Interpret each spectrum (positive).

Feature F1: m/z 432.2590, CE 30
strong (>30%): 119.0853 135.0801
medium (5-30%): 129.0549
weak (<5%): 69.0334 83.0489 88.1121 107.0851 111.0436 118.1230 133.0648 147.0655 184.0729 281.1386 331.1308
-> Tentative composition C21H38NO8+. This spectrum alone may not be enough to confirm it. (p = 0.59) The spectrum may be mixed. tR 86 s.
Fragment ions: 119.0853 = C9H11+; 129.0549 = C6H9O3+; 135.0801 = C9H11O+

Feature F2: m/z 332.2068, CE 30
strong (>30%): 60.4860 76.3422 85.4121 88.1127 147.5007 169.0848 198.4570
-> Tentative composition C16H30NO6+. A better scan would help confirm this. Much of the strong signal is not assigned to this ion. The spectrum may be mixed. tR 85 s.

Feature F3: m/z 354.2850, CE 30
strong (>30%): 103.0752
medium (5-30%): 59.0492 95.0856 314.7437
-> Tentative composition C17H40NO6+. (p = 0.54) The spectrum may be mixed. tR 87 s.
Fragment ions: 59.0492 = C3H7O+; 95.0856 = C7H11+; 103.0752 = C5H11O2+

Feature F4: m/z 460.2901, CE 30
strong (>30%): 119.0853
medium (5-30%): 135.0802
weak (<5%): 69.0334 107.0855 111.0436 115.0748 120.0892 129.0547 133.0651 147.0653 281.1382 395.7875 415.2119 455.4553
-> Candidate ion formulas, none certain: C23H42NO8+ 0.85. The first would be C23H38O8 as [M+NH4]+. Under C23H42NO8+: fragments: 135.0802 C9H11O+, 129.0547 C6H9O3+, 119.0853 C9H11+. The spectrum may be mixed. tR 87 s.

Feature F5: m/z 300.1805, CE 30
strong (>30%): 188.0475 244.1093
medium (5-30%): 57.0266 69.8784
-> Tentative composition C15H26NO5+. A better scan would help confirm this. Much of the strong signal is not assigned to this ion. The spectrum may be mixed. tR 87 s.

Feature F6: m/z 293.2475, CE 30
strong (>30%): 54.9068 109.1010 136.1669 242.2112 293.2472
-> Tentative composition C19H33O2+. A better scan would help confirm this. The spectrum may be mixed. tR 87 s.

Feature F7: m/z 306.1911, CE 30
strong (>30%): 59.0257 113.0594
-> Tentative composition C14H28NO6+. A better scan would help confirm this. (p = 0.87) The spectrum may be mixed. tR 88 s.
Fragment ions: 113.0594 = C6H9O2+

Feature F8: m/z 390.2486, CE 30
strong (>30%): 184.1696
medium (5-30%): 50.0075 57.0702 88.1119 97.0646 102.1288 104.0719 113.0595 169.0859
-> Tentative composition C19H36NO7+. Another ion of the same compound would help confirm this. (p = 0.63) The spectrum may be mixed. tR 86 s.
Fragment ions: 57.0702 = C4H9+; 88.1119 = C5H14N+; 97.0646 = C6H9O+; 113.0595 = C6H9O2+; 169.0859 = C9H13O3+; 184.1696 = C11H22NO+

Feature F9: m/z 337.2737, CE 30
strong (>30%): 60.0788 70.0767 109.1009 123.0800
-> Tentative composition C21H37O3+. (p = 0.77) The spectrum may be mixed. tR 87 s.
Fragment ions: 109.1009 = C8H13+; 123.0800 = C8H11O+

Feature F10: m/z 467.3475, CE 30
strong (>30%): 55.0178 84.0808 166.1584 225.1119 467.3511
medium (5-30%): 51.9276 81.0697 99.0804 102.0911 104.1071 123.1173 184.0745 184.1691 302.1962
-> Candidate ion formulas, none certain: C26H47N2O5+ 0.89. Under C26H47N2O5+: main product ions: 302.1962 C15H28NO5+, 225.1119 C12H17O4+, 184.1691 C11H22NO+, 184.0745 C12H10NO+, 166.1584 C11H20N+, 123.1173 C9H15+, 104.1071 C5H14NO+, 102.0911 C5H12NO+, 99.0804 C6H11O+, 84.0808 C5H10N+, 81.0697 C6H9+, 55.0178 C3H3O+. The spectrum may be mixed. tR 87 s.

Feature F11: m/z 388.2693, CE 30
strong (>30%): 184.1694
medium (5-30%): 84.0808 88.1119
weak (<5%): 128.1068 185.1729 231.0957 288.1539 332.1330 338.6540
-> Tentative composition C20H38NO6+. A better scan would help confirm this. (p = 0.75) The spectrum may be mixed. tR 86 s.
Fragment ions: 84.0808 = C5H10N+; 88.1119 = C5H14N+; 184.1694 = C11H22NO+

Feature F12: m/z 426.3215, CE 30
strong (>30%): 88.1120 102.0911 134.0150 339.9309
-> Tentative composition C24H44NO5+. A better scan would help confirm this. (p = 0.89) The spectrum may be mixed. tR 87 s.
Fragment ions: 88.1120 = C5H14N+; 102.0911 = C5H12NO+

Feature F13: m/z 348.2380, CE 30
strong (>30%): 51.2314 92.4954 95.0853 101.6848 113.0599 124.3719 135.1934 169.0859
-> Tentative composition C17H34NO6+. (p = 0.90) The spectrum may be mixed. tR 84 s.
Fragment ions: 95.0853 = C7H11+; 113.0599 = C6H9O2+; 169.0859 = C9H13O3+

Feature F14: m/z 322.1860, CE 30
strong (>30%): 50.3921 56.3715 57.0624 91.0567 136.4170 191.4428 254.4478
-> Tentative composition C14H28NO7+. Another ion of the same compound would help confirm this. Much of the strong signal is not assigned to this ion. The spectrum may be mixed. tR 89 s.

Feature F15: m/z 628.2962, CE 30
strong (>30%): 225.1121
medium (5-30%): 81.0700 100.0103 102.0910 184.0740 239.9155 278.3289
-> Low-mass fragments fit 102.0910 C5H12NO+, 81.0700 C6H9+. tR 86 s.

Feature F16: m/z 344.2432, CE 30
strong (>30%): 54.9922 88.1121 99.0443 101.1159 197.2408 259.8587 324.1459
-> Tentative composition C18H34NO5+. Much of the strong signal is not assigned to this ion. The spectrum may be mixed. tR 89 s.

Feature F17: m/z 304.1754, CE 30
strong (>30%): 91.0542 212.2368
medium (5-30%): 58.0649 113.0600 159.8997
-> Tentative composition C14H26NO6+. (p = 0.65) The spectrum may be mixed. tR 87 s.
Fragment ions: 91.0542 = C7H7+; 113.0600 = C6H9O2+
Ranked candidates for C14H22O6 [M+NH4]+: C=C(C)C(=O)OCCOCCOCCOC(=O)C(=C)C, p=0.39; not listed, p=0.61

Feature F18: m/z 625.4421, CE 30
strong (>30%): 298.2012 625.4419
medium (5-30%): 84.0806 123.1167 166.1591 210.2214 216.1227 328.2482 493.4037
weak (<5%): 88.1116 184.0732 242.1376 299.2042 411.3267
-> Candidate ion formulas, none certain: C34H61N2O8+ 0.68. Under C34H61N2O8+: fragment formulas: 328.2482 C18H34NO4+, 298.2012 C16H28NO4+, 242.1376 C12H20NO4+, 216.1227 C10H18NO4+, 210.2214 C14H28N+, 166.1591 C11H20N+, 123.1167 C9H15+, 88.1116 C5H14N+, 84.0806 C5H10N+. tR 88 s.

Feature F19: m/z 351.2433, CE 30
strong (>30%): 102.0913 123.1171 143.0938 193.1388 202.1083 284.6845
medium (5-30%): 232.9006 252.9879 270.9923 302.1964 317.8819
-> Low-mass fragments fit 123.1171 C9H15+, 102.0913 C5H12NO+. The spectrum may be mixed. tR 87 s.

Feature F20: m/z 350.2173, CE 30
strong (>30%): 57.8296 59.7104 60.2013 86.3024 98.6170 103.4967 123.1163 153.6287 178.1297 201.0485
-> Tentative composition C16H32NO7+. A better scan would help confirm this. Much of the strong signal is not assigned to this ion. tR 87 s.

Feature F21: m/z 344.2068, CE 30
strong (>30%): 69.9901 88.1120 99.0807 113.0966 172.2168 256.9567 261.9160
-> Tentative composition C17H30NO6+. A better scan would help confirm this. (p = 0.89) The spectrum may be mixed. tR 87 s.
Fragment ions: 88.1120 = C5H14N+; 99.0807 = C6H11O+; 113.0966 = C7H13O+

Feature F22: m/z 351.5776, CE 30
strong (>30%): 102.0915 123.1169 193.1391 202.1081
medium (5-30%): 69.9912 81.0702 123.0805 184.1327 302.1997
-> Low-mass fragments fit 123.1169 C9H15+, 123.0805 C8H11O+, 102.0915 C5H12NO+, 81.0702 C6H9+. The spectrum may be mixed. tR 88 s.

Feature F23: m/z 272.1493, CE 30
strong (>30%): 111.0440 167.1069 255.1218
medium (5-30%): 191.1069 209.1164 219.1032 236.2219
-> Tentative composition C13H22NO5+. (p = 0.83) The spectrum may be mixed. tR 84 s.
Fragment ions: 111.0440 = C6H7O2+; 167.1069 = C10H15O2+; 191.1069 = C12H15O2+ (loss of CH7NO3); 209.1164 = C12H17O3+ (loss of CH5NO2); 255.1218 = C13H19O5+ (loss of NH3)

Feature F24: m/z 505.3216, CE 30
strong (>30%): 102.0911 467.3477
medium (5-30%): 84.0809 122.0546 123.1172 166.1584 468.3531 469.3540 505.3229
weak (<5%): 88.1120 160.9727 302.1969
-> Low-mass fragments fit 166.1584 C11H20N+, 102.0911 C5H12NO+, 84.0809 C5H10N+. tR 87 s.

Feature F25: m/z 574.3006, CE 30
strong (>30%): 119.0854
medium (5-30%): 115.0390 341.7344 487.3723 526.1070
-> Low-mass fragments fit 119.0854 C9H11+, 115.0390 C5H7O3+. Candidate ion formulas, none certain: C31H44NO9+ 0.43. tR 87 s.

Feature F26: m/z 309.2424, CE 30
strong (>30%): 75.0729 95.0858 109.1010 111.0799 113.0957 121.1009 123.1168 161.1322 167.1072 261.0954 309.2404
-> Tentative composition C19H33O3+. (p = 0.77) The spectrum may be mixed. tR 88 s.
Fragment ions: 95.0858 = C7H11+; 109.1010 = C8H13+; 111.0799 = C7H11O+; 113.0957 = C7H13O+; 121.1009 = C9H13+; 123.1168 = C9H15+; 161.1322 = C12H17+; 167.1072 = C10H15O2+; 309.2404 = precursor
Ranked candidates for C19H32O3 [M+H]+: C=CCCCCCC(O)C(CC=CCC=CCC)OC(C)=O, p=0.10; not listed, p=0.90

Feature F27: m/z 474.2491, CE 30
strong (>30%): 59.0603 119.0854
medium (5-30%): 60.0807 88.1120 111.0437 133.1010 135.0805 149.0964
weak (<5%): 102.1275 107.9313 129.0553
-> Low-mass fragments fit 135.0805 C9H11O+, 133.1010 C10H13+, 119.0854 C9H11+, 111.0437 C6H7O2+, 88.1120 C5H14N+, 60.0807 C3H10N+, 59.0603 C2H7N2+. The spectrum may be mixed. tR 84 s.

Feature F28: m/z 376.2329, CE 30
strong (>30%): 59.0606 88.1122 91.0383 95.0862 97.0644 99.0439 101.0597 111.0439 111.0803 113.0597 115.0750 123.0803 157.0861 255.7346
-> Tentative composition C18H34NO7+. A better scan would help confirm this. (p = 0.69). tR 85 s.
Fragment ions: 88.1122 = C5H14N+; 91.0383 = C3H7O3+; 95.0862 = C7H11+; 97.0644 = C6H9O+; 99.0439 = C5H7O2+; 101.0597 = C5H9O2+; 111.0439 = C6H7O2+; 111.0803 = C7H11O+; 113.0597 = C6H9O2+; 115.0750 = C6H11O2+; 123.0803 = C8H11O+; 157.0861 = C8H13O3+

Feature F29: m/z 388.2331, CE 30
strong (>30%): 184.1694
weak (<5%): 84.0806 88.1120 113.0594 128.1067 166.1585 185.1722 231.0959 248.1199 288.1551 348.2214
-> Tentative composition C19H34NO7+. A better scan would help confirm this. (p = 0.84) The spectrum may be mixed. tR 87 s.
Fragment ions: 88.1120 = C5H14N+; 184.1694 = C11H22NO+

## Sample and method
Organism: Caenorhabditis elegans
Instrument: Thermo Orbitrap ID-X Tribrid
Sample metadata: time: day 1 adult; material: whole worms (day 1 adults); method: positive mode lipidomics, C18; genotype: osm-8(dr170) ptr-23(dr180) double mutant; medium: NGM plates with OP50, 51 mM NaCl; chromatography: Reversed phase; Thermo Accucore Vanquish C18+ UHPLC (100 x 2.1mm, 1.5um)
Title: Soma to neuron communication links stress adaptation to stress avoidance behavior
